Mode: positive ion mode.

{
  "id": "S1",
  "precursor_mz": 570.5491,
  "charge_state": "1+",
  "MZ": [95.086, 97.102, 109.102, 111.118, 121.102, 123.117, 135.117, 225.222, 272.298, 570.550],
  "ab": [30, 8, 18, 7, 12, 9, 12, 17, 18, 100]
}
Fragments with one fitting formula: 135.117 C10H15+, 123.117 C9H15+, 121.102 C9H13+, 111.118 C8H15+, 109.102 C8H13+, 97.102 C7H13+, 95.086 C7H11+. No confident formula. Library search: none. Observed at 20.1 min.

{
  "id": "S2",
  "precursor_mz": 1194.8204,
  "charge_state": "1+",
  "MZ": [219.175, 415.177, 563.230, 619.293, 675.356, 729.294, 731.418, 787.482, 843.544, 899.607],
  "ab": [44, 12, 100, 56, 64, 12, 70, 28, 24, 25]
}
Tentative composition C73H112NO12+. Observed at 18.9 min.
Annotated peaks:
m/z 899.607 C56H83O9+
m/z 843.544 C52H75O9+
m/z 787.482 C48H67O9+
m/z 731.418 C44H59O9+
m/z 729.294 C41H45O12+
m/z 675.356 C40H51O9+
m/z 415.177 C23H27O7+
m/z 219.175 C15H23O+

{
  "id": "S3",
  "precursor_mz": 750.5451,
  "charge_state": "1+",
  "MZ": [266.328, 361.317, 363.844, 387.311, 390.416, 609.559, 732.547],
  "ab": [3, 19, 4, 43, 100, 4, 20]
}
Tentative composition C43H77NO7P+. A better scan would help confirm this. Much of the strong signal is not assigned to this ion. Observed at 20.3 min.

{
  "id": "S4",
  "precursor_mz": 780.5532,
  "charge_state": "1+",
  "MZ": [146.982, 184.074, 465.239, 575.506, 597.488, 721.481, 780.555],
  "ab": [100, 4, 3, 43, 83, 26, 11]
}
Likely formula C42H80NO8P ([M+Na]+, ion C42H80NNaO8P+). Likely class: Glycerophospholipids. Observed at 19.1 min.
Annotated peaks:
m/z 780.555 precursor
m/z 721.481 C39H71NaO8P+ (loss of C3H9N)
m/z 575.506 C37H67O4+
m/z 146.982 C2H5NaO4P+

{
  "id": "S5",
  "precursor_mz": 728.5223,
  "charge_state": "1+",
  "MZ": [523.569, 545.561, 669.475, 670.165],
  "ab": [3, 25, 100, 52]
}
Likely formula C38H76NO8P ([M+Na]+, ion C38H76NNaO8P+). A better scan would help confirm this. Observed at 18.3 min.

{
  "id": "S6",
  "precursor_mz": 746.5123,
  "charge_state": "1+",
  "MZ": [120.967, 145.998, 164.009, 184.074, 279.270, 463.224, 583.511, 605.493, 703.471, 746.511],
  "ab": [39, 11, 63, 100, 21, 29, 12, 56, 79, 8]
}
Tentative composition C41H74NNaO7P+. Likely class: Glycerophospholipids. A better scan would help confirm this. Observed at 20.3 min.
Annotated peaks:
m/z 746.511 precursor
m/z 703.471 C39H69NaO7P+ (loss of C2H5N)
m/z 583.511 C39H67O3+
m/z 463.224 C23H37NaO6P+
m/z 279.270 C19H35O+
m/z 164.009 C2H8NNaO4P+
m/z 145.998 C2H6NNaO3P+

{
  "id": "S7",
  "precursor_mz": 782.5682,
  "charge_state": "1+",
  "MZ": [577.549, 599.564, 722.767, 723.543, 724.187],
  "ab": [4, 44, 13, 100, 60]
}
Tentative composition C42H82NNaO8P+. A better scan would help confirm this. Much of the strong signal is not assigned to this ion. Observed at 20.4 min.

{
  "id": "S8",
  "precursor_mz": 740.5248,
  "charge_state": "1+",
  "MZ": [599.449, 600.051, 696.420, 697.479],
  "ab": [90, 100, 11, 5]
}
The ion is C41H75NO8P+. A better scan would help confirm this. Much of the strong signal is not assigned to this ion. Observed at 19.2 min.

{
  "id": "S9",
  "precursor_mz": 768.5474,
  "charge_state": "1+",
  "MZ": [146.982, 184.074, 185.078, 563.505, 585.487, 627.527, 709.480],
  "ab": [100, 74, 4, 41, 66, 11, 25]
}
Tentative composition C43H77NO8P+. The selected precursor is its M+2 isotope peak. Observed at 19.4 min.

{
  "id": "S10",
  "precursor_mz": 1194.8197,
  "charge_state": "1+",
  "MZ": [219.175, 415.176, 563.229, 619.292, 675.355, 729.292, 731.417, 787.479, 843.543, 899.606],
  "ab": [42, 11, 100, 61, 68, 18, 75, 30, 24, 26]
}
Tentative composition C73H112NO12+. Observed at 19.1 min.
Annotated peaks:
m/z 899.606 C56H83O9+
m/z 843.543 C52H75O9+
m/z 787.479 C48H67O9+
m/z 731.417 C44H59O9+
m/z 729.292 C41H45O12+
m/z 675.355 C40H51O9+
m/z 415.176 C23H27O7+
m/z 219.175 C15H23O+

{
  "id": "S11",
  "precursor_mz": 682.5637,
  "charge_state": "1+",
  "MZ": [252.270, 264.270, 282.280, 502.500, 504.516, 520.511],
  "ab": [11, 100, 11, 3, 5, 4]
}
Probably HexCer 34:1;O2, C40H77NO8, as [M+H-H2O]+. Observed at 19.2 min.
Annotated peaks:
m/z 504.516 C34H66NO+
m/z 282.280 C18H36NO+
m/z 264.270 C18H34N+
m/z 252.270 C17H34N+

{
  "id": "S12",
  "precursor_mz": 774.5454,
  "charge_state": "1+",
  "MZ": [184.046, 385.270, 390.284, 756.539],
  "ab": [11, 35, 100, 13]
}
Tentative composition C45H77NO7P+. A better scan would help confirm this. Observed at 19.9 min.

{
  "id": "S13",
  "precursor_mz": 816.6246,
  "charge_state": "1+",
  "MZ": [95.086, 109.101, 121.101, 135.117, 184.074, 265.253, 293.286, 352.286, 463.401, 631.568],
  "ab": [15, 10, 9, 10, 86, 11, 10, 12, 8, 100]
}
Fragments with one fitting formula: 135.117 C10H15+, 121.101 C9H13+, 109.101 C8H13+, 95.086 C7H11+. No confident formula. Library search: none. Observed at 19.2 min.

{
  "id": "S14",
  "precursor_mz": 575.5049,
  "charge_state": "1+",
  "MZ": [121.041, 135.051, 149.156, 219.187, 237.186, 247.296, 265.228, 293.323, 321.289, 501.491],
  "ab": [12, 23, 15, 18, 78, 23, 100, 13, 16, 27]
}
Tentative composition C37H67O4+. Much of the strong signal is not assigned to this ion. Observed at 19.3 min.

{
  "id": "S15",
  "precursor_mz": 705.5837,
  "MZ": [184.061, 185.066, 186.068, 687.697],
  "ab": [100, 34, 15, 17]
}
Tentative composition C47H77O4+. A better scan would help confirm this. Much of the strong signal is not assigned to this ion. Observed at 18.5 min.

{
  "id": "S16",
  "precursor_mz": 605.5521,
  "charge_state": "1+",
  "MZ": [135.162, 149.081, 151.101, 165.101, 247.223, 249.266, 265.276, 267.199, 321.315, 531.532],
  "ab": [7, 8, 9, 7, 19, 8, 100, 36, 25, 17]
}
Tentative composition C39H73O4+. Much of the strong signal is not assigned to this ion. Observed at 18.8 min.

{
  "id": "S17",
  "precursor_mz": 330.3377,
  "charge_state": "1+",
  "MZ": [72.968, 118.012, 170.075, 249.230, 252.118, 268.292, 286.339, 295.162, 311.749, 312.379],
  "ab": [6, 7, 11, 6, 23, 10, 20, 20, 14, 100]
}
Tentative composition C20H44NO2+. Much of the strong signal is not assigned to this ion. Observed at 18.3 min.

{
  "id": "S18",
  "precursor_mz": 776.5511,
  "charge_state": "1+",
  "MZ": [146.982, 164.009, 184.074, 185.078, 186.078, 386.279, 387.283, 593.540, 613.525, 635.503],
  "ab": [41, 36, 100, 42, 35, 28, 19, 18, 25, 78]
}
No confident formula. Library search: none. Observed at 19.9 min.

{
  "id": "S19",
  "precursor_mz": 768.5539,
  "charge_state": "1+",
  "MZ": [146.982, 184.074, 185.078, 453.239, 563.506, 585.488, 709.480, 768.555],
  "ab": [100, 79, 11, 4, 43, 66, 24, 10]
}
Likely formula C41H80NO8P ([M+Na]+, ion C41H80NNaO8P+). Likely class: Glycerophospholipids. Observed at 19.7 min.
Annotated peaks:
m/z 768.555 precursor
m/z 709.480 C38H71NaO8P+ (loss of C3H9N)
m/z 585.488 C36H66NaO4+
m/z 563.506 C36H67O4+
m/z 146.982 C2H5NaO4P+

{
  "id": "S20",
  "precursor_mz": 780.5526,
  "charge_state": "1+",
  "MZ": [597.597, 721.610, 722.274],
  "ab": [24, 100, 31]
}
The ion is C42H80NNaO8P+. A better scan would help confirm this. Much of the strong signal is not assigned to this ion. Observed at 18.8 min.

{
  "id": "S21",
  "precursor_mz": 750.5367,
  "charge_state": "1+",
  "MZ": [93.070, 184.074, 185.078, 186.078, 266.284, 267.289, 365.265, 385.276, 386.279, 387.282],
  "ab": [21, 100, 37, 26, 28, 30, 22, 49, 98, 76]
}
Fragments with one fitting formula: 93.070 C7H9+. No confident formula. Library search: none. Observed at 19.8 min.

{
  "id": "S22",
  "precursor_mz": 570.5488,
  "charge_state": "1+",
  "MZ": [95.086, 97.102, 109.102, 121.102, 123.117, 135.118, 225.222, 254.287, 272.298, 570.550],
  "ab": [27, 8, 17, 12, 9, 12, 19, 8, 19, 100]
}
Fragments with one fitting formula: 135.118 C10H15+, 123.117 C9H15+, 121.102 C9H13+, 109.102 C8H13+, 97.102 C7H13+, 95.086 C7H11+. No confident formula. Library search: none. Observed at 20.0 min.

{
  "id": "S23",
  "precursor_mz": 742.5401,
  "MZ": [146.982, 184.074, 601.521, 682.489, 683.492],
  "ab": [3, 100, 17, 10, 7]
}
Tentative composition C41H77NO8P+. Observed at 20.0 min.
Annotated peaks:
m/z 601.521 C39H69O4+
m/z 184.074 C5H15NO4P+

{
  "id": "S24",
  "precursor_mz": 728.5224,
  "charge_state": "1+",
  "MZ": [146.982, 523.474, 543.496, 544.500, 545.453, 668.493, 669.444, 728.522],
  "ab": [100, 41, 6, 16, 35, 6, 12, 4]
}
Likely formula C38H76NO8P ([M+Na]+, ion C38H76NNaO8P+). Likely class: Glycerophospholipids. Observed at 18.4 min.
Annotated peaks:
m/z 728.522 precursor
m/z 523.474 C33H63O4+
m/z 146.982 C2H5NaO4P+

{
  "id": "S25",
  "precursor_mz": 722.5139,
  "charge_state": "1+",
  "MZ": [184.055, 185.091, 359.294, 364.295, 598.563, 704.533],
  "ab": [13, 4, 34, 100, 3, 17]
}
Tentative composition C41H73NO7P+. A better scan would help confirm this. Observed at 19.0 min.

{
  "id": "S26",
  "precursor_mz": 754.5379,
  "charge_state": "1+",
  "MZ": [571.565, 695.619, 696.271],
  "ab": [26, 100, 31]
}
Tentative composition C40H78NNaO8P+. Much of the strong signal is not assigned to this ion. Observed at 19.0 min.

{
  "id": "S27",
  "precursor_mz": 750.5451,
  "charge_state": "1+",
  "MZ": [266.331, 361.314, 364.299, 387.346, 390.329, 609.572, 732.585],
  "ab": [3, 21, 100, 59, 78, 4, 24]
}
Tentative composition C43H77NO7P+. A better scan would help confirm this. Observed at 20.5 min.
Annotated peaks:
m/z 364.299 C19H43NO3P+

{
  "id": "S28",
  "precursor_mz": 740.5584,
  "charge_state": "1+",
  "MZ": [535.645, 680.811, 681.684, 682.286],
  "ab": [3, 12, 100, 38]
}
Tentative composition C40H80NNaO7P+. A better scan would help confirm this. Much of the strong signal is not assigned to this ion. Observed at 20.0 min.

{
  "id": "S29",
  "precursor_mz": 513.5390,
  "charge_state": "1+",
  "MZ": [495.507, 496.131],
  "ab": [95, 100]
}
Reads as inorganic or metal-containing ion. A better scan would help confirm this. Observed at 19.8 min.

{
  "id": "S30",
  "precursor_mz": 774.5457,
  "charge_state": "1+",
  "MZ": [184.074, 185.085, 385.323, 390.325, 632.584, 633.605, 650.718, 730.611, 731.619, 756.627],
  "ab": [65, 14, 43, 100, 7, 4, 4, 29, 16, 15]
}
Tentative composition C45H77NO7P+. Observed at 20.1 min.

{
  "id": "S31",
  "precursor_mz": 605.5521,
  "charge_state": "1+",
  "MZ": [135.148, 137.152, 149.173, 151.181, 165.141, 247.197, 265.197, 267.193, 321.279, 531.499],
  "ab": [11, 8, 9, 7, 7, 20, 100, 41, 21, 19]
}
Tentative composition C39H73O4+. Observed at 19.1 min.

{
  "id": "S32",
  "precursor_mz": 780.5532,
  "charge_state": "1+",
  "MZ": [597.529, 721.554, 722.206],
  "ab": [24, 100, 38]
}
Probably PC 34:2, C42H80NO8P, as [M+Na]+. A better scan would help confirm this. Observed at 19.1 min.
Annotated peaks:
m/z 721.554 C41H79NaO6P+ (loss of CHNO2)

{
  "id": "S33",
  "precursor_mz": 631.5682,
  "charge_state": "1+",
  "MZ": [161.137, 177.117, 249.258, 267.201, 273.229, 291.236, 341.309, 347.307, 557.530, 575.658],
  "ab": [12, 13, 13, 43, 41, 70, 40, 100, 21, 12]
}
Tentative composition C41H75O4+. Much of the strong signal is not assigned to this ion. Observed at 19.3 min.

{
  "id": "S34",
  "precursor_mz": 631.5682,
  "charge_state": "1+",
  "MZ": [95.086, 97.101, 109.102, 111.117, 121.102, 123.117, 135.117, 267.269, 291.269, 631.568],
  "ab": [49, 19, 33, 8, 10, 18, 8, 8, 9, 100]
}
Likely formula C41H76O5 ([M+H-H2O]+, ion C41H75O4+). Likely class: Glycerolipids. Observed at 19.3 min.
Annotated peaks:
m/z 631.568 precursor
m/z 291.269 C20H35O+
m/z 267.269 C18H35O+
m/z 135.117 C10H15+
m/z 123.117 C9H15+
m/z 121.102 C9H13+
m/z 111.117 C8H15+
m/z 109.102 C8H13+
m/z 97.101 C7H13+
m/z 95.086 C7H11+

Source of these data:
Source: Homo sapiens
Mass spectrometer: LTQ Orbitrap Velos
Time: 48 h
Strain: HEK293T
Material: cells
Treatment: viral protein orf6 plasmid
Data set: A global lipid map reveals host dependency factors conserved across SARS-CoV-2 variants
